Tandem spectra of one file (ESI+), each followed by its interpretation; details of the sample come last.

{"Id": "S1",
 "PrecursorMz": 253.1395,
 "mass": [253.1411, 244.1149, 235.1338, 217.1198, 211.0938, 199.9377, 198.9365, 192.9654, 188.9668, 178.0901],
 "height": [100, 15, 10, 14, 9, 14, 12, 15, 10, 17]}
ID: Tentative composition C12H22NaO4+. This scan alone may not settle the call. Elutes at 186 s.

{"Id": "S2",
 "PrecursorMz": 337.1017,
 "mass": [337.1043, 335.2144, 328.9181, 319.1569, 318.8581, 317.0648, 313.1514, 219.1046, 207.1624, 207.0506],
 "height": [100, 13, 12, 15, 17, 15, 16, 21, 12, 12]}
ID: Tentative composition C18H18NaO5+. This ion alone may not settle the call. Some main peaks are unassigned, so the spectrum may be mixed. Elutes at 190 s.

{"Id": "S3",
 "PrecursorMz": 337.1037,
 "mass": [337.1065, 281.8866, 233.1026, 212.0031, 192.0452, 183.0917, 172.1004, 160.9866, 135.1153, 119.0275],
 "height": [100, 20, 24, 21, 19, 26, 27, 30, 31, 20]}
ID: Tentative composition C18H18NaO5+. This ion alone may not settle the call. Some main peaks are unassigned, so the spectrum may be mixed. Elutes at 191 s.

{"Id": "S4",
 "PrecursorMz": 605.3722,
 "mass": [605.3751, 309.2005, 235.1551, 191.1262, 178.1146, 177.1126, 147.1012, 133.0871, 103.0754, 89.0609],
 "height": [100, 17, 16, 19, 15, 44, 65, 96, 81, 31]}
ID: Likely formula C27H56O14 ([M+H]+, ion C27H57O14+). Elutes at 193 s.
Chance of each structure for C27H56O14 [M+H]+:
  COCCOCCOCCOCCOCCOCCOCCOCCOCCOCCOCCOCCOCCO (37%)
  something else (63%)
Annotated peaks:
  89.0609 C4H9O2+
  103.0754 C5H11O2+
  133.0871 C6H13O3+
  147.1012 C7H15O3+
  177.1126 C8H17O4+
  191.1262 C9H19O4+
  235.1551 C11H23O5+
  605.3751 precursor

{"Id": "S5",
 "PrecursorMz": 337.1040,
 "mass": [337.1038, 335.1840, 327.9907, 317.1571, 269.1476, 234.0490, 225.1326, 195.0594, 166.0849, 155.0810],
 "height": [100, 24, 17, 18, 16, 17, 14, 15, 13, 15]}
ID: Tentative composition C18H18NaO5+. This ion alone may not settle the call. Elutes at 193 s.

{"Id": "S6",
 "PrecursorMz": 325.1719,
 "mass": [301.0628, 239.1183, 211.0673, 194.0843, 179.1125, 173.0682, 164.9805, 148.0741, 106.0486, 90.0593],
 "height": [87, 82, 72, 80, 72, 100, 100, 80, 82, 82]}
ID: Tentative composition C14H26N2NaO5+. This ion alone may not settle the call. Elutes at 194 s.
Annotated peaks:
  106.0486 C3H8NO3+
  211.0673 C7H12N2NaO4+ loss of C7H14O

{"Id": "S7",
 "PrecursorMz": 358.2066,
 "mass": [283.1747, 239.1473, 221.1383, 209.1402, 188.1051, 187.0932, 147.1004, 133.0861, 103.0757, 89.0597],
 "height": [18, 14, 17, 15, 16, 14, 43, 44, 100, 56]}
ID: Mass differences fit C2H5NO2 to 283.1747. Small ions: 89.0597 C4H9O2+. Elutes at 201 s.

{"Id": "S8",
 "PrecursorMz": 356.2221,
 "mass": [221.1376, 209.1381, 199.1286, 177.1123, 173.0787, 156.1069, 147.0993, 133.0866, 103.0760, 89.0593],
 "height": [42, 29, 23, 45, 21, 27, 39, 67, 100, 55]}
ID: Small ions: 89.0593 C4H9O2+. Elutes at 201 s.

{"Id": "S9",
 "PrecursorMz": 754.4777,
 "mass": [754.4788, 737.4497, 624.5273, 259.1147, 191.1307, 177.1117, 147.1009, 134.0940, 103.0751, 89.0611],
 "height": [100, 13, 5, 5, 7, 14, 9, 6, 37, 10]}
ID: [M+NH4]+ of C33H68O17, probably COCCOCCOCCOCCOCCOCCOCCOCCOCCOCCOCCOCCOCCOCCOCCOCCO. Elutes at 204 s.
Chance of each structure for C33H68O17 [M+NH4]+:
  COCCOCCOCCOCCOCCOCCOCCOCCOCCOCCOCCOCCOCCOCCOCCOCCO (72%)
  something else (28%)
Annotated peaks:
  89.0611 C4H9O2+
  103.0751 C5H11O2+ (*CCOCCOC)
  147.1009 C7H15O3+ (*CCOCCOCCOC)
  177.1117 C8H17O4+
  737.4497 C33H69O17+ loss of NH3
  754.4788 precursor

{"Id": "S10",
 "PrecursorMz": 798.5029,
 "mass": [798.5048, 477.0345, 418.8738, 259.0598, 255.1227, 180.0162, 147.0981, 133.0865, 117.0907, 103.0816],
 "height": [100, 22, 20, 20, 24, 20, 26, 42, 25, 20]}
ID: Tentative composition C35H76NO18+. This scan alone may not settle the call. Elutes at 209 s.

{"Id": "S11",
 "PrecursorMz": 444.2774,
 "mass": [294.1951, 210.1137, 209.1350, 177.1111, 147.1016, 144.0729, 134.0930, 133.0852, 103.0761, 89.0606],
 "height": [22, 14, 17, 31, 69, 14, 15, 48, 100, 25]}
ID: Likely formula C19H38O10 ([M+NH4]+, ion C19H42NO10+). This scan alone may not settle the call. Elutes at 214 s.
Annotated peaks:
  89.0606 C4H9O2+
  103.0761 C5H11O2+
  133.0852 C6H13O3+
  147.1016 C7H15O3+
  177.1111 C8H17O4+
  209.1350 C16H17+
  210.1137 C11H16NO3+

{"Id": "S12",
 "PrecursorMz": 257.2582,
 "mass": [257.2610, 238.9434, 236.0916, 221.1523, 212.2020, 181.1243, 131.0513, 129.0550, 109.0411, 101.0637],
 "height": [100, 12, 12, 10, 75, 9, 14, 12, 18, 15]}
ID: Ion formula C15H33N2O+; adduct and structure open. This scan alone may not settle the call. Elutes at 242 s.

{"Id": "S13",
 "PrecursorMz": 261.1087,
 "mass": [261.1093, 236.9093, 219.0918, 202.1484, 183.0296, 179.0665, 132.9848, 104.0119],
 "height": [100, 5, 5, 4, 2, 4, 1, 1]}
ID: Tentative composition C13H18NaO4+. This ion alone may not settle the call. Elutes at 243 s.

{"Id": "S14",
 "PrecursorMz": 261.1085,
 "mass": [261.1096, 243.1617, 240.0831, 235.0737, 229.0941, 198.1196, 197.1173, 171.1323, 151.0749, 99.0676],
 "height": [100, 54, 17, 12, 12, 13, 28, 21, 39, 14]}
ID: Tentative composition C13H18NaO4+. This ion alone may not settle the call. Some main peaks are unassigned, so the spectrum may be mixed. Elutes at 244 s.

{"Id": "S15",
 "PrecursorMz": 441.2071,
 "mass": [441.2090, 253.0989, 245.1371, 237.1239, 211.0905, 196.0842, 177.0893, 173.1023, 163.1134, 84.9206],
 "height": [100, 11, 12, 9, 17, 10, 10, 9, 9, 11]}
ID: Ion formula C20H34NaO9+; adduct and structure open. This ion alone may not settle the call. Elutes at 245 s.

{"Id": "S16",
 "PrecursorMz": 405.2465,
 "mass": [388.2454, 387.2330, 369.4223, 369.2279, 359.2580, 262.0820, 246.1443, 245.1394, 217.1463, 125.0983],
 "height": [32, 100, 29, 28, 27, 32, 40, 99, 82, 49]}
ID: Ion formula C20H37O8+; adduct and structure open. This scan alone may not settle the call. Some main peaks are unassigned, so the spectrum may be mixed. Elutes at 249 s.

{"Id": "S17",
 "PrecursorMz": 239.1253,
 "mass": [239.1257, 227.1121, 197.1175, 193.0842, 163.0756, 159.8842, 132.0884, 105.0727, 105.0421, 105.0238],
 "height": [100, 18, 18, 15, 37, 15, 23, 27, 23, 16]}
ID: Ion formula C13H19O4+; adduct and structure open. This scan alone may not settle the call. Elutes at 249 s.

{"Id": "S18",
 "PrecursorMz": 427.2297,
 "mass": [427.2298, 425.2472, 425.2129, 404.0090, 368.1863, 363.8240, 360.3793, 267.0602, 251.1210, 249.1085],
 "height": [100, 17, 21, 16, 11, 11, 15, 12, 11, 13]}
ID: Ion formula C20H36NaO8+; adduct and structure open. This ion alone may not settle the call. Elutes at 251 s.

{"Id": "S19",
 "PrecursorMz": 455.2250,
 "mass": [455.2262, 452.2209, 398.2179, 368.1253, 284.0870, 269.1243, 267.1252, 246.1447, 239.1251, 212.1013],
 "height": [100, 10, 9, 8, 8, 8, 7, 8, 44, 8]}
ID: Tentative composition C21H36NaO9+. This ion alone may not settle the call. Elutes at 258 s.

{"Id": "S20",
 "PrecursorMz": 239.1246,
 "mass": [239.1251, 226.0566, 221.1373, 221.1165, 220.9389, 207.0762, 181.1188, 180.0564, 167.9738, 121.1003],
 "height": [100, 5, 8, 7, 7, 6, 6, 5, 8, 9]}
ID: Ion formula C11H20NaO4+; adduct and structure open. This ion alone may not settle the call. Elutes at 260 s.

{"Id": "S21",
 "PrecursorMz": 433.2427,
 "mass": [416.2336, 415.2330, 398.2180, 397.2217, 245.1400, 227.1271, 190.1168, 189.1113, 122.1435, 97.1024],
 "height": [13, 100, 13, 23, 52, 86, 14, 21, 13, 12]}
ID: Tentative composition C21H37O9+. Elutes at 260 s.
Annotated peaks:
  97.1024 C7H13+
  189.1113 C9H17O4+
  227.1271 C12H19O4+
  245.1400 C12H21O5+ loss of C9H16O4
  397.2217 C21H33O7+ loss of 2 H2O
  415.2330 C21H35O8+ loss of H2O

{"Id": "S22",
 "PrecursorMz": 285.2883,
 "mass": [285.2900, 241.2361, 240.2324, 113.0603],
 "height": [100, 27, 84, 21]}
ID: Likely formula C17H36N2O ([M+H]+, ion C17H37N2O+). This scan alone may not settle the call. Elutes at 278 s.
Chance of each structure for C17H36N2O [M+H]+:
  N-[2-(dimethylamino)ethyl]tridecanamide, CCCCCCCCCCCCC(=O)NCCN(C)C (11%)
  N-[3-(Dimethylamino)propyl]dodecanamide, CCCCCCCCCCCC(=O)NCCCN(C)C (6%)
  N-[3-(ethylamino)propyl]dodecanamide, CCCCCCCCCCCC(=O)NCCCNCC (5%)
  something else (78%)
Annotated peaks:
  240.2324 C15H30NO+ loss of C2H7N
  285.2900 precursor

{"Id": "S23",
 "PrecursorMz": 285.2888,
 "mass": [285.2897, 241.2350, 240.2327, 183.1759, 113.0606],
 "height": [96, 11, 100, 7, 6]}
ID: Likely formula C17H36N2O ([M+H]+, ion C17H37N2O+). This scan alone may not settle the call. Elutes at 281 s.
Chance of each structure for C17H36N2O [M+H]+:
  N-[2-(dimethylamino)ethyl]tridecanamide, CCCCCCCCCCCCC(=O)NCCN(C)C (6%)
  N-[3-(Dimethylamino)propyl]dodecanamide, CCCCCCCCCCCC(=O)NCCCN(C)C (4%)
  N-[3-(ethylamino)propyl]dodecanamide, CCCCCCCCCCCC(=O)NCCCNCC (4%)
  something else (86%)
Annotated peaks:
  183.1759 C12H23O+ loss of C5H14N2
  240.2327 C15H30NO+ loss of C2H7N
  285.2897 precursor

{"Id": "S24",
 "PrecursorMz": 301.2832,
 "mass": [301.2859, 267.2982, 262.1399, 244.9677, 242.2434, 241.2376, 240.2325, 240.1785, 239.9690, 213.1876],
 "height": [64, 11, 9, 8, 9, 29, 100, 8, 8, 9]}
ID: Tentative composition C17H37N2O2+. Elutes at 282 s.
Chance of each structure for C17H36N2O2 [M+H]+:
  lauramidopropyl dimethylamine oxide, CCCCCCCCCCCC(=O)NCCC[N+](C)(C)[O-] (30%)
  something else (70%)
Annotated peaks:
  240.2325 C15H30NO+ loss of C2H7NO
  301.2859 precursor

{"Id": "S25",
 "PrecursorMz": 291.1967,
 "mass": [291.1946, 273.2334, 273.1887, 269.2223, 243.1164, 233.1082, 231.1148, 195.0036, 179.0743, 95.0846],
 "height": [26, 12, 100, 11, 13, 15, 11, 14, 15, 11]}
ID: Tentative composition C18H27O3+. This scan alone may not settle the call. Elutes at 286 s.

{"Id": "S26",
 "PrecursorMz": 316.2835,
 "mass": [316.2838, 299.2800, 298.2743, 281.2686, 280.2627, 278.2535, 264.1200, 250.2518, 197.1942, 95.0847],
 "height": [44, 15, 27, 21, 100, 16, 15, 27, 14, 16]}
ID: Tentative composition C18H38NO3+. Elutes at 289 s.
Annotated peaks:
  95.0847 C7H11+
  250.2518 C17H32N+ loss of CH6O3
  280.2627 C18H34NO+ loss of 2 H2O
  298.2743 C18H36NO2+ loss of H2O
  316.2838 precursor

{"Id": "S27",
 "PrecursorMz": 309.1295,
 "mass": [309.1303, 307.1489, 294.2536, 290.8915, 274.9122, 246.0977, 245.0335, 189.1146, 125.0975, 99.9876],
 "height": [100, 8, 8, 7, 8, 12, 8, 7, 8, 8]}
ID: Tentative composition C14H22NaO6+. This ion alone may not settle the call. Elutes at 309 s.

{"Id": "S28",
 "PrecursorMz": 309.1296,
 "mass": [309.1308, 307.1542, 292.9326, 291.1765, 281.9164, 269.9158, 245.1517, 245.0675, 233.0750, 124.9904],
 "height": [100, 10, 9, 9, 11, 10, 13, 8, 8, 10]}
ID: Tentative composition C14H22NaO6+. This ion alone may not settle the call. Elutes at 312 s.

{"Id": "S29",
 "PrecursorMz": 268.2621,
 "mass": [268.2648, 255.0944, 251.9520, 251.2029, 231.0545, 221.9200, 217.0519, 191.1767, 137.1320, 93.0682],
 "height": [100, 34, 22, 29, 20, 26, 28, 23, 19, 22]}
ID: Tentative composition C17H34NO+. This scan alone may not settle the call. Elutes at 316 s.

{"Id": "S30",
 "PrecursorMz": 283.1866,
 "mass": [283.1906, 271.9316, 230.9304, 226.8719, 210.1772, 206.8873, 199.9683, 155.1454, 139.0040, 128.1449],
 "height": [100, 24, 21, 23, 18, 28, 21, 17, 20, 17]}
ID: Tentative composition C14H28NaO4+. This ion alone may not settle the call. Some main peaks are unassigned, so the spectrum may be mixed. Elutes at 320 s.

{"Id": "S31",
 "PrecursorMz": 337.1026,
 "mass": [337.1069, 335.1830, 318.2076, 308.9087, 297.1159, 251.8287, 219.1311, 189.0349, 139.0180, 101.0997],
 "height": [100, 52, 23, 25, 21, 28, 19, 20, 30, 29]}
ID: Tentative composition C18H18NaO5+. This ion alone may not settle the call. Some main peaks are unassigned, so the spectrum may be mixed. Elutes at 320 s.

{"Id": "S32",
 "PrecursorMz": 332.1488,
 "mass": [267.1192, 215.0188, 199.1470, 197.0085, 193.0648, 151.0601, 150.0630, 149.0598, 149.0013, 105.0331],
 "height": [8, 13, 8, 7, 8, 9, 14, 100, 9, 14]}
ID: Tentative composition C18H22NO5+. Elutes at 326 s.
Annotated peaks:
  105.0331 C7H5O+
  149.0598 C9H9O2+ loss of C9H13NO3
  151.0601 C5H11O5+ loss of C13H11N
  199.1470 C15H19+ loss of C3H3NO5

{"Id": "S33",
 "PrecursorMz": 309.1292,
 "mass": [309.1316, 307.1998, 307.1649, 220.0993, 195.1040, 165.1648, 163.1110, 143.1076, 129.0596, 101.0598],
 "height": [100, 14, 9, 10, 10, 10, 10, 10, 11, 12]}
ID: Tentative composition C14H22NaO6+. This ion alone may not settle the call. Elutes at 327 s.

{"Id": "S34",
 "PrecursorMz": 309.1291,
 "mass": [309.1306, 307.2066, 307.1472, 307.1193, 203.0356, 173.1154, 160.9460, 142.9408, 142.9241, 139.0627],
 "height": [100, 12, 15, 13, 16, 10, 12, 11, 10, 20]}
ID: Tentative composition C14H22NaO6+. This ion alone may not settle the call. Elutes at 330 s.

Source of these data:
Species: Homo sapiens
MS platform: maXis
Preparation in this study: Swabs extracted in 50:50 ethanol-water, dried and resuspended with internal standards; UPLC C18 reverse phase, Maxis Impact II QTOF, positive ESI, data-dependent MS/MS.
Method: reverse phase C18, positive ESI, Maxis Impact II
Clinical group: healthy
Material: skin swab, chest
Time: Week 6
Project: Lululemon clothes study
Tags: clothes, beauty
Accession: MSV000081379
